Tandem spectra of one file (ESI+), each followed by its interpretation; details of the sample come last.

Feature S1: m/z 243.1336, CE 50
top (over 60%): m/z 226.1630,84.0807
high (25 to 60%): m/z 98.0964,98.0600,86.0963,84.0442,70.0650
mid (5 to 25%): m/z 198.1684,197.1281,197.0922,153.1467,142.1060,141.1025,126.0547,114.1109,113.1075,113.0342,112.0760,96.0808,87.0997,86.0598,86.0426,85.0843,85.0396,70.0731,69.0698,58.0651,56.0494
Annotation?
Assigned ions: 98.0600 C5H8NO+, 86.0963 C5H12N+, 84.0807 C5H10N+, 70.0650 C4H8N+. Likely formula C11H18N2O4 ([M+H]+, ion C11H19N2O4+). The spectrum may be mixed. tR 186 s.

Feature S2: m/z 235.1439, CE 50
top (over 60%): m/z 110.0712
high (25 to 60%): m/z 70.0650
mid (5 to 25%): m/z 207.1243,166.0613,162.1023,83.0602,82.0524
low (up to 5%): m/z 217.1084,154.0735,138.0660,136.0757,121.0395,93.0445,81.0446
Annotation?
Best ion formula, uncertain: C13H19N2O2+. This ion alone may not settle the call. The spectrum may be mixed. tR 183 s.

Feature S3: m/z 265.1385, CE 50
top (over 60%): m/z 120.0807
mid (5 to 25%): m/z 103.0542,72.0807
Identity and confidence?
Fragments with one fitting formula: 120.0807 C8H10N+, 103.0542 C8H7+, 72.0807 C4H10N+. Possible markers: 120.0807 (phenylalanine immonium). Formula candidates: C10H21N2O6+ (100% of fragment height). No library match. The spectrum may be mixed. tR 187 s.

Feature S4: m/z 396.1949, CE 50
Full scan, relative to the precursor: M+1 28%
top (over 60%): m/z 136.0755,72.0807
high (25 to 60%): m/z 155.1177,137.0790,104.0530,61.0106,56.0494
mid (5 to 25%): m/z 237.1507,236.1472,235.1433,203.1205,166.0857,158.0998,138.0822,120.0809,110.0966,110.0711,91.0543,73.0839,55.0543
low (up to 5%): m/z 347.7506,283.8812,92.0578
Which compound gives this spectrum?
Peaks explained: 155.1177 C8H15N2O+, 136.0755 C8H10NO+, 104.0530 C4H10NS+, 72.0807 C4H10N+, 61.0106 C2H5S+, 56.0494 C3H6N+. [M+H]+ of C19H29N3O4S; probably Met-Val-Phe, CSCCC(N)C(=O)NC(C(=O)NC(Cc1ccccc1)C(=O)O)C(C)C or a near isomer. tR 184 s.
Structure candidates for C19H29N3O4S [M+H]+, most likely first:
Met-Val-Phe, CSCCC(N)C(=O)NC(C(=O)NC(Cc1ccccc1)C(=O)O)C(C)C 0.70
none of these 0.30

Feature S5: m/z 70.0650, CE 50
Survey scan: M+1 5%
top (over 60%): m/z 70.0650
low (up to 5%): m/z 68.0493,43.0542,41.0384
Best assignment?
Precursor loses HCN to 43.0542. Fragments: 43.0542 C3H7+, 41.0384 C3H5+. Ion formula C4H8N+; adduct and structure open. May be an in-source fragment. tR 182 s.

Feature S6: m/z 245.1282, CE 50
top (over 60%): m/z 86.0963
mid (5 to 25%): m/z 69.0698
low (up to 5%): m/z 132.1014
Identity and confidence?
Peaks explained: 86.0963 C5H12N+, 69.0698 C5H9+. [M+H]+ of C14H16N2O2; a weak lead is cyclo(L-Phe-D-Pro), O=C1NC(Cc2ccccc2)C(=O)N2CCCC12 or something close to it. The spectrum may be mixed. tR 182 s.
Structure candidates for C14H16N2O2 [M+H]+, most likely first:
cyclo(L-Phe-D-Pro), O=C1NC(Cc2ccccc2)C(=O)N2CCCC12 0.33
none of these 0.67

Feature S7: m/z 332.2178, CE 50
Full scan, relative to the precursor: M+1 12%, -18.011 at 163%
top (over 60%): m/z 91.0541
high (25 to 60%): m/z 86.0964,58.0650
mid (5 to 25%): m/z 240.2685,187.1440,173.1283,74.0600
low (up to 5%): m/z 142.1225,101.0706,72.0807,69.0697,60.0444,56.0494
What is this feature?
Likely formula C15H29N3O5 ([M+H]+, ion C15H30N3O5+). This scan alone may not settle the call. tR 187 s.
Structure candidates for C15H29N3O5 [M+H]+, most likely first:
Ile-Thr-Val, CCC(C)C(N)C(=O)NC(C(=O)NC(C(=O)O)C(C)C)C(C)O 0.45
Leu-Thr-Val, CC(C)CC(N)C(=O)NC(C(=O)NC(C(=O)O)C(C)C)C(C)O 0.07
none of these 0.48

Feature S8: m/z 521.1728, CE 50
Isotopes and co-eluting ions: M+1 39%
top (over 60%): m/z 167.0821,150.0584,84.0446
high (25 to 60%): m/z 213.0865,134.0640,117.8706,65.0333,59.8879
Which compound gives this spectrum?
Best ion formula, uncertain: C20H33N4O8S2+. This scan alone may not settle the call. tR 182 s.
Structure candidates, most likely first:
PyroGlu-Met, CSCCC(NC(=O)C1CCC(=O)N1)C(=O)O as [2M+H]+ 0.23
CSCCC(NC(=O)C(CCC(=O)O)NC(=O)C(CCSC)NC(=O)C1CCC(=O)N1)C(=O)O as [M+H]+ (in silico) 0.03
CSCCC(NC(=O)C(CCSC)NC(=O)C(CCC(=O)O)NC(=O)C1CCC(=O)N1)C(=O)O as [M+H]+ (in silico) 0.03
none of these 0.71

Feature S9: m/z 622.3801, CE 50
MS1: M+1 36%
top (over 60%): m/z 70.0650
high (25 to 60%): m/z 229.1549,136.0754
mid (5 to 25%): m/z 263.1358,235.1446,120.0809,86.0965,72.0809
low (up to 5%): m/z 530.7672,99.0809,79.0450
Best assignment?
Fragments with one fitting formula: 136.0754 C8H10NO+, 120.0809 C8H10N+, 86.0965 C5H12N+, 72.0809 C4H10N+, 70.0650 C4H8N+. Possible markers: 136.0754 (tyrosine immonium), 120.0809 (phenylalanine immonium), 70.0650 (proline immonium). Formula: undetermined. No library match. tR 184 s.

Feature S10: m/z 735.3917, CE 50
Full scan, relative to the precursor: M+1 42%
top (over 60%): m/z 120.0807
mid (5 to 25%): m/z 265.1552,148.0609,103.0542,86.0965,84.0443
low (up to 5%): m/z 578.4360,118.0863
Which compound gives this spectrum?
Fragment formulas: 265.1552 C14H21N2O3+, 120.0807 C8H10N+, 103.0542 C8H7+, 86.0965 C5H12N+, 84.0443 C4H6NO+. Best ion formula, uncertain: C35H55N6O11+. tR 183 s.

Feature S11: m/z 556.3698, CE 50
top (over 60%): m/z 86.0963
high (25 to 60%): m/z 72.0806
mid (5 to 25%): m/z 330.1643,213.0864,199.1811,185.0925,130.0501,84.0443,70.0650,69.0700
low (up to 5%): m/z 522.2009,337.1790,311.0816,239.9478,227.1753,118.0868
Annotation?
Fragment formulas: 213.0864 C9H13N2O4+, 199.1811 C11H23N2O+, 86.0963 C5H12N+, 84.0443 C4H6NO+, 72.0806 C4H10N+, 70.0650 C4H8N+. Best ion formula, uncertain: C27H50N5O7+. The spectrum may be mixed. tR 186 s.

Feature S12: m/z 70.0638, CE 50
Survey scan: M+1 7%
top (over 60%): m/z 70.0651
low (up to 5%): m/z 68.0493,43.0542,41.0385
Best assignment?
Fragment formulas: 43.0542 C3H7+, 41.0385 C3H5+. Best ion formula, uncertain: C4H8N+. tR 184 s.

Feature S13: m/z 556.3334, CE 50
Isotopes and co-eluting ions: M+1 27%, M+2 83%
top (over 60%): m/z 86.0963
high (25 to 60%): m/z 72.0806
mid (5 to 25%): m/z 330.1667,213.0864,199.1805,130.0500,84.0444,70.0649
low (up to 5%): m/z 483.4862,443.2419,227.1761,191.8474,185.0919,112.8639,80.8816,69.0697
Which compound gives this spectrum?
Fragments with one fitting formula: 130.0500 C5H8NO3+, 86.0963 C5H12N+, 84.0444 C4H6NO+, 72.0806 C4H10N+, 70.0649 C4H8N+. Possible markers: 86.0963 (leucine or isoleucine immonium), 70.0649 (proline immonium). Formula: undetermined. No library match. tR 185 s.

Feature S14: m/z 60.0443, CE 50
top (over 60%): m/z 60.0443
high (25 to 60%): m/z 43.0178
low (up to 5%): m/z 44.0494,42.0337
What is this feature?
Precursor loses NH3 to 43.0178. Fragments: 43.0178 C2H3O+, 42.0337 C2H4N+. Ion formula C2H6NO+; adduct and structure open. Class: Carboximidic acids and derivatives. May be an in-source fragment. tR 186 s.

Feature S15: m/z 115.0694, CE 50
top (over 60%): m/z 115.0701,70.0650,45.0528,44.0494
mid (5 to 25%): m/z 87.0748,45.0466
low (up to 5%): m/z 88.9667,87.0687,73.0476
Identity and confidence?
Ion formula C4H8N3O+; adduct and structure open. The selected precursor is its M+1 isotope peak. tR 186 s.

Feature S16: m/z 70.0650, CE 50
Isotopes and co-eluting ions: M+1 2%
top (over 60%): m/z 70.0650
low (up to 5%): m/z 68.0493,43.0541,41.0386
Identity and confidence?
Precursor loses HCN to 43.0541. Fragments: 43.0541 C3H7+, 41.0386 C3H5+. Ion formula C4H8N+; adduct and structure open. May be an in-source fragment. tR 186 s.

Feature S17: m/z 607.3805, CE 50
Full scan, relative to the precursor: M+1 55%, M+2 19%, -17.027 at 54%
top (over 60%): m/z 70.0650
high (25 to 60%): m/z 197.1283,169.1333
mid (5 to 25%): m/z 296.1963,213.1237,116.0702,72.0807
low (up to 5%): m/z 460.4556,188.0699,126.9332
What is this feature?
Assigned ions: 296.1963 C15H26N3O3+, 213.1237 C10H17N2O3+, 197.1283 C10H17N2O2+, 169.1333 C9H17N2O+, 72.0807 C4H10N+, 70.0650 C4H8N+. [M+H]+ of C30H50N6O7; a weak lead is CC(C)C(NC(=O)C1CCCN1)C(=O)NC(C(=O)NC(C(=O)N1CCCC1C(=O)N1CCCC1C(=O)O)C(C)C)C(C)C or something close to it. Class: Polypeptides. tR 188 s.
Structure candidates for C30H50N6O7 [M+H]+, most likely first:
CC(C)C(NC(=O)C1CCCN1)C(=O)NC(C(=O)NC(C(=O)N1CCCC1C(=O)N1CCCC1C(=O)O)C(C)C)C(C)C 0.59
none of these 0.41

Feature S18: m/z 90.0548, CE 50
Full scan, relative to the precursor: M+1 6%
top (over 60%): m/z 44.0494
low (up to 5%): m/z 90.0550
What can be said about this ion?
Precursor loses CH2O2 to 44.0494. Likely formula C3H7NO2 ([M+H]+, ion C3H8NO2+). This scan alone may not settle the call. tR 183 s.
Structure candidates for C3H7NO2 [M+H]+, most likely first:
Alanine, CC(N)C(=O)O 0.31
beta-Alanine, NCCC(=O)O 0.03
Sarcosine, CNCC(=O)O 0.03
none of these 0.63

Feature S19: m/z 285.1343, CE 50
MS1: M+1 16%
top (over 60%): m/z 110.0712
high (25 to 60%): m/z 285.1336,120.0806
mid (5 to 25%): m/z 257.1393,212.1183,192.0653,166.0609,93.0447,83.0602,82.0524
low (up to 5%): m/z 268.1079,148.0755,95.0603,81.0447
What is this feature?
Precursor loses CO to 257.1393. Assigned ions: 257.1393 C14H17N4O+, 212.1183 C13H14N3+, 166.0609 C7H8N3O2+, 120.0806 C8H10N+, 110.0712 C5H8N3+, 83.0602 C4H7N2+. [M+H]+ of C15H16N4O2; probably CYCLO(-HIS-PHE), O=C1NC(Cc2cnc[nH]2)C(=O)NC1Cc1ccccc1 or a near isomer. tR 187 s.
Structure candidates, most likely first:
CYCLO(-HIS-PHE), O=C1NC(Cc2cnc[nH]2)C(=O)NC1Cc1ccccc1 as [M+H]+ 0.71
Phe-his, NC(Cc1ccccc1)C(=O)NC(Cc1cnc[nH]1)C(=O)O as [M+H-H2O]+ 0.09
none of these 0.20

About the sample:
MS platform: Thermo Orbitrap Exploris 240
This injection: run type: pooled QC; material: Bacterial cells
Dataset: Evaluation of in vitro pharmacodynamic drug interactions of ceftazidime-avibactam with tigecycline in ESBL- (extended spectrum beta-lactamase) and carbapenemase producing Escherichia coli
